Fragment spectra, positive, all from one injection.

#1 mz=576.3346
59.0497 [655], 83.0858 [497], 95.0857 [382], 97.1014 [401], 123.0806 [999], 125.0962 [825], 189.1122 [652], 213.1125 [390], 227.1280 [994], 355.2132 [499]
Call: Fragments with one fitting formula: 97.1014 C7H13+, 95.0857 C7H11+, 83.0858 C6H11+, 59.0497 C3H7O+. Ranked ion formulas (unconfirmed): C28H50NO11+ 0.13. It comes off at 269 s.

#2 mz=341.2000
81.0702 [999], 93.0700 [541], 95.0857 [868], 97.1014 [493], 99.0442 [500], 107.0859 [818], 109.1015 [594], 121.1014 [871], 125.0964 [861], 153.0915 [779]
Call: Fragments with one fitting formula: 109.1015 C8H13+, 107.0859 C8H11+, 97.1014 C7H13+, 95.0857 C7H11+, 93.0700 C7H9+, 81.0702 C6H9+. It comes off at 272 s.

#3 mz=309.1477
107.0494 [645] <C7H7O+>, 133.0650 [630] <C9H9O+>, 137.0600 [848] <C8H9O2+>, 147.0807 [293] <C10H11O+>, 161.0601 [416] <C10H9O2+>, 162.0680 [774] <C10H10O2+•>, 185.0961 [284] <C13H13O+>, 235.0759 [561] <C16H11O2+ loss of C4H10O>, 291.1947 [336], 309.1485 [999] <C20H21O3+ (precursor)>
Call: Best ion formula, uncertain: C20H21O3+. It comes off at 270 s.
Chance of each structure for C20H22O4 [M+H-H2O]+: Galeon, COc1cc2ccc1Oc1cc(ccc1O)CCC(=O)CCCC2, p=0.10 | something else, p=0.90

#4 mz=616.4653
57.0341 [62] <C3H5O+>, 59.0497 [999] <C3H7O+>, 115.0756 [54] <C6H11O2+>, 117.0912 [433] <C6H13O2+>, 125.0963 [63], 139.0752 [37], 175.1332 [163] <C9H19O3+>, 227.1281 [69] <C12H19O4+>, 233.1744 [54] <C12H25O4+>, 447.3492 [34]
Call: Likely PPG (10), CC(O)COC(C)COC(C)COC(C)COC(C)COC(C)COC(C)COC(C)COC(C)COC(C)CO (C30H62O11, [M+NH4]+). Likely class: Organooxygen compounds. It comes off at 267 s.
Chance of each structure for C30H62O11 [M+NH4]+: PPG (10), CC(O)COC(C)COC(C)COC(C)COC(C)COC(C)COC(C)COC(C)COC(C)COC(C)CO, p=0.79 | CC(O)COC(C)COC(C)COC(C)COC(C)COCC(C)OCC(C)OCC(C)OCC(C)OCC(C)O, p=0.06 | something else, p=0.15

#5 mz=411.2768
81.0702 [406] <C6H9+>, 95.0857 [474] <C7H11+>, 99.0443 [824] <C5H7O2+>, 107.0857 [398] <C8H11+>, 109.1014 [341] <C8H13+>, 125.0964 [375], 183.1383 [366] <C11H19O2+>, 205.1226 [653] <C13H17O2+>, 223.1333 [927] <C13H19O3+>, 411.2733 [999] <C23H39O6+ (precursor)>
Call: Best ion formula, uncertain: C23H39O6+. Another ion of the same compound would help confirm this. It comes off at 270 s.

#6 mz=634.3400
97.1014 [296] <C7H13+>, 125.0963 [479], 139.0756 [599] <C8H11O2+>, 167.0706 [386] <C9H11O3+>, 189.1124 [400] <C9H17O4+>, 227.1283 [999] <C12H19O4+>, 245.1382 [199] <C12H21O5+>, 397.2239 [148] <C21H33O7+>, 411.2013 [304] <C21H31O8+>, 415.2333 [323] <C21H35O8+>
Call: Best ion formula, uncertain: C30H52NO13+. It comes off at 268 s.

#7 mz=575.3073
83.0858 [541] <C6H11+>, 97.1014 [361] <C7H13+>, 111.0807 [374] <C7H11O+>, 125.0964 [552], 175.0969 [475] <C8H15O4+>, 189.1125 [465] <C9H17O4+>, 213.1126 [909] <C11H17O4+>, 227.1284 [999] <C12H19O4+>, 383.2074 [270] <C20H31O7+>, 401.2185 [308] <C20H33O8+>
Call: Best ion formula, uncertain: C28H47O12+. It comes off at 272 s.

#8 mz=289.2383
69.0703 [680] <C5H9+>, 81.0701 [580] <C6H9+>, 83.0858 [501] <C6H11+>, 95.0857 [534] <C7H11+>, 97.1014 [539] <C7H13+>, 109.1013 [343] <C8H13+>, 133.1013 [423], 147.1170 [346] <C11H15+>, 217.1956 [999] <C16H25+ loss of H8O4>, 235.2060 [613] <C16H27O+ loss of 3 H2O>
Call: Likely formula C16H32O4 ([M+H]+, ion C16H33O4+). It comes off at 271 s.
Chance of each structure for C16H32O4 [M+H]+: 10,16-dihydroxyhexadecanoic acid, O=C(O)CCCCCCCCC(O)CCCCCCO, p=0.13 | 9,16-dihydroxy-palmitic acid, O=C(O)CCCCCCCC(O)CCCCCCCO, p=0.05 | 11,16-dihydroxyhexadecanoic acid, O=C(O)CCCCCCCCCC(O)CCCCCO, p=0.03 | something else, p=0.79

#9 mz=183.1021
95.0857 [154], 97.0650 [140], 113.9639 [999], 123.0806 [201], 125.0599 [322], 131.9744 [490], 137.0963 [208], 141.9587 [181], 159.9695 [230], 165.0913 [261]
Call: Likely formula C10H14O3 ([M+H]+, ion C10H15O3+). Some main peaks are unassigned, so the spectrum may be mixed. It comes off at 270 s.

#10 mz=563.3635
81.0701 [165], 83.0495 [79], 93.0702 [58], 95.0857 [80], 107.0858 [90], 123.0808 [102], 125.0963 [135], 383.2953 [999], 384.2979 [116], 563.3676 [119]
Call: Fragments with one fitting formula: 107.0858 C8H11+, 95.0857 C7H11+, 93.0702 C7H9+, 83.0495 C5H7O+, 81.0701 C6H9+. It comes off at 271 s.

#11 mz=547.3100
55.0548 [274] <C4H7+>, 83.0858 [483] <C6H11+>, 97.1014 [554] <C7H13+>, 107.0857 [283] <C8H11+>, 125.0963 [999], 143.0706 [393] <C7H11O3+>, 175.0968 [270] <C8H15O4+>, 189.1124 [779] <C9H17O4+>, 227.1283 [786] <C12H19O4+>, 245.1387 [575] <C12H21O5+>
Call: Best ion formula, uncertain: C27H47O11+. It comes off at 267 s.

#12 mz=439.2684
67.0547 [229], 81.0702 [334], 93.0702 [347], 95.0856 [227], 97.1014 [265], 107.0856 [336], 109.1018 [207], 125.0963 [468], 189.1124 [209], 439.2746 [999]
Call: Ranked ion formulas (unconfirmed): C24H39O7+ 0.52. The first would be C24H38O7 as [M+H]+. If C24H39O7+: fragments: 189.1124 C9H17O4+, 109.1018 C8H13+, 107.0856 C8H11+, 97.1014 C7H13+, 95.0856 C7H11+, 93.0702 C7H9+, 81.0702 C6H9+, 67.0547 C5H7+. It comes off at 271 s.

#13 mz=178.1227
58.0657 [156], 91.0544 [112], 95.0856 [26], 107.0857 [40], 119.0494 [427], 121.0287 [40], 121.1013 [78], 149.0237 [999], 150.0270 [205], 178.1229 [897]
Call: Likely formula C11H16NO ([M]+, ion C11H16NO+). It comes off at 268 s.

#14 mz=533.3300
83.0858 [648] <C6H11+>, 97.1014 [678] <C7H13+>, 107.0856 [313] <C8H11+>, 111.0805 [451] <C7H11O+>, 125.0963 [999], 175.0971 [413] <C8H15O4+>, 189.1125 [656] <C9H17O4+>, 217.1437 [342] <C11H21O4+>, 245.1385 [310] <C12H21O5+>, 373.2234 [432] <C19H33O7+>
Call: Best ion formula, uncertain: C27H49O10+. It comes off at 269 s.

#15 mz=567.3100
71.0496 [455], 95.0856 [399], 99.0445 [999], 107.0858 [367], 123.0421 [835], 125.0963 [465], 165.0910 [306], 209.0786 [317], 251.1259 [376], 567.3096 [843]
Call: Fragments with one fitting formula: 107.0858 C8H11+, 99.0445 C5H7O2+, 95.0856 C7H11+, 71.0496 C4H7O+. It comes off at 272 s.

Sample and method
Species: Homo sapiens
Mass spectrometer: Q Exactive
Study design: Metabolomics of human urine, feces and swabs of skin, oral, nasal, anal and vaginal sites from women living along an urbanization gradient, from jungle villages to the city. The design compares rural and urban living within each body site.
Extract: ethanol-water (9:1)
Material: arm skin
Method: C18 positive ESI, Q Exactive
Clinical group: healthy
Project: Amerindians UrbanizationGradient
Tags: feces, urine, skin, urban
